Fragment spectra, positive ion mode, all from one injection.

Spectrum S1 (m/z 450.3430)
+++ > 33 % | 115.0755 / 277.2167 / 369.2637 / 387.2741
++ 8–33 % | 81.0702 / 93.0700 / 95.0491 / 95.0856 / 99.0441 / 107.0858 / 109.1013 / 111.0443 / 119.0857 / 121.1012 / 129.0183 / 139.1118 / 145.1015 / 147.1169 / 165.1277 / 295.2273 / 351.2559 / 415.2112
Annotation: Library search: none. Tentative formulas, best first: C23H48NO7+ 0.36. Low-mass fragments fit 165.1277 C11H17O+, 147.1169 C11H15+, 145.1015 C11H13+, 139.1118 C9H15O+, 129.0183 C5H5O4+, 121.1012 C9H13+, 119.0857 C9H11+, 115.0755 C6H11O2+, 111.0443 C6H7O2+, 109.1013 C8H13+, 107.0858 C8H11+, 99.0441 C5H7O2+, 95.0856 C7H11+, 95.0491 C6H7O+, 93.0700 C7H9+, 81.0702 C6H9+. tR 8.5 min.

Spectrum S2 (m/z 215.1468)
+++ > 33 % | 215.1464 [precursor]
++ 8–33 % | 81.0701 [C6H9+] / 83.0857 [C6H11+] / 95.0856 [C7H11+] / 109.1012 [C8H13+] / 123.0804 [C8H11O+ (loss of C4H12S)] / 151.0755 / 165.1638 [C12H21+ (loss of H2OS)]
+ ≤ 8 % | 77.0058 [C2H5OS+] / 91.0212 [C3H7OS+] / 95.0492 [C6H7O+] / 96.0525 / 97.1012 [C7H13+] / 105.0370 [C4H9OS+] / 107.0855 [C8H11+] / 123.1168 [C9H15+ (loss of C3H8OS)] / 141.0005 / 141.0910 / 142.0041 / 155.1067 / 159.0308 / 183.1014
Annotation: Likely formula C12H22OS ([M+H]+, ion C12H23OS+). tR 8.6 min.

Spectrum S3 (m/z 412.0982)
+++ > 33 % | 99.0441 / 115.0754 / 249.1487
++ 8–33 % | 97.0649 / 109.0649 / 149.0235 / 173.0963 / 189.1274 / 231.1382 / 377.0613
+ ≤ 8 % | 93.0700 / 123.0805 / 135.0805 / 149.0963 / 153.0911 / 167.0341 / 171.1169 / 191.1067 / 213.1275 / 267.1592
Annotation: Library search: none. Tentative formulas, best first: C19H23ClNO5S+ 0.20. Low-mass fragments fit 153.0911 C9H13O2+, 149.0963 C10H13O+, 115.0754 C6H11O2+, 109.0649 C7H9O+, 99.0441 C5H7O2+, 97.0649 C6H9O+. tR 8.5 min.

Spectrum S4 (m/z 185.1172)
+++ > 33 % | 79.0545 [C6H7+] / 81.0701 [C6H9+] / 84.9599 / 93.0700 [C7H9+ (loss of C3H8O3)] / 107.0856 [C8H11+ (loss of C2H6O3)] / 121.1013 [C9H13+ (loss of CH2O2 + H2O)] / 125.0962 [C8H13O+ (loss of C2H4O2)] / 139.1119 [C9H15O+ (loss of CH2O2)] / 149.0963 [C10H13O+ (loss of 2 H2O)] / 167.1067 [C10H15O2+ (loss of H2O)] / 185.1172 [precursor]
++ 8–33 % | 83.0857 [C6H11+] / 85.0649 [C5H9O+] / 95.0856 [C7H11+ (loss of C3H6O3)] / 97.0648 [C6H9O+ (loss of C4H8O2)] / 97.1012 [C7H13+ (loss of C3H4O3)] / 109.0649 [C7H9O+ (loss of C3H8O2)] / 109.1012 [C8H13+ (loss of C2H4O3)] / 116.9721 / 117.9798 / 131.0858 [C10H11+ (loss of 3 H2O)] / 162.0076
Annotation: Likely formula C10H16O3 ([M+H]+, ion C10H17O3+). tR 8.4 min.

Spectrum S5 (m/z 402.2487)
+++ > 33 % | 87.0442 [C4H7O2+] / 121.0649 [C8H9O+] / 163.0755 [C10H11O2+] / 177.1275 [C12H17O+] / 207.1017 [C12H15O3+] / 263.1644
++ 8–33 % | 187.0755 [C12H11O2+] / 219.1381 [C14H19O2+] / 225.1121 [C12H17O4+] / 231.1028 / 293.1388
+ ≤ 8 % | 111.0442 [C6H7O2+] / 145.0648 [C10H9O+] / 249.1123
Annotation: Likely formula C20H32O7 ([M+NH4]+, ion C20H36NO7+). tR 8.4 min.

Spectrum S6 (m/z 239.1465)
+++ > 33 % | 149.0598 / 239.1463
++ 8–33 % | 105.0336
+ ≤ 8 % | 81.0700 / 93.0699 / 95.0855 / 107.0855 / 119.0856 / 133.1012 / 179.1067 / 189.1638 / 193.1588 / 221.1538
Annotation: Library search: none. No formula scored well. Low-mass fragments fit 133.1012 C10H13+, 119.0856 C9H11+, 107.0855 C8H11+, 95.0855 C7H11+. tR 8.6 min.

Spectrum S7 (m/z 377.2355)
+++ > 33 % | 81.0701 [C6H9+] / 93.0701 [C7H9+] / 95.0856 [C7H11+] / 107.0856 [C8H11+] / 109.1011 [C8H13+] / 327.1987 [C18H31O3S+ (loss of CH6O2)] / 359.2240 / 377.2346 [precursor]
++ 8–33 % | 85.0649 [C5H9O+] / 95.0493 [C6H7O+] / 105.0699 [C8H9+] / 109.0650 [C7H9O+] / 119.0856 [C9H11+] / 121.1012 [C9H13+] / 131.0858 [C10H11+] / 133.1013 [C10H13+] / 135.0807 [C9H11O+] / 171.1166 [C13H15+] / 181.0687 [C10H13OS+] / 309.1880 [C18H29O2S+ (loss of CH8O3)] / 345.2095 [C18H33O4S+ (loss of CH4O)] / 359.1848
Annotation: Ion formula probably C19H37O5S+. This spectrum alone may not be enough to confirm it. tR 8.6 min.

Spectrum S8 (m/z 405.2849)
+++ > 33 % | 277.2162 [C18H29O2+]
++ 8–33 % | 81.0700 [C6H9+] / 85.1012 [C6H13+] / 93.0699 [C7H9+] / 95.0855 [C7H11+] / 113.0960 [C7H13O+] / 121.1011 [C9H13+] / 139.1117 [C9H15O+] / 147.1168 [C11H15+] / 151.1117 [C10H15O+] / 165.1274 [C11H17O+] / 183.1380 [C11H19O2+] / 295.2268 [C18H31O3+] / 351.2531 [C21H35O4+ (loss of 3 H2O)] / 369.2636 [C21H37O5+ (loss of 2 H2O)] / 387.2741 [C21H39O6+ (loss of H2O)]
+ ≤ 8 % | 95.0491 [C6H7O+] / 107.0855 [C8H11+] / 203.1274 [C10H19O4+] / 221.1537 [C14H21O2+] / 241.1434 / 259.1542 [C13H23O5+]
Annotation: Tentatively the lipid MG 18:1;O3 (C21H40O7, [M+H]+). tR 8.4 min.

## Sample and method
Source given for the study: environmental samples
Acquired on: Q Exactive
Study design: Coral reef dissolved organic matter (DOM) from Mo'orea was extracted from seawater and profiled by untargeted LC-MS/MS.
Material: seawater DOM (PPL extract)
Method: Q Exactive LC-MS/MS, PPL extract
Setting: coral reef, Mo'orea
Data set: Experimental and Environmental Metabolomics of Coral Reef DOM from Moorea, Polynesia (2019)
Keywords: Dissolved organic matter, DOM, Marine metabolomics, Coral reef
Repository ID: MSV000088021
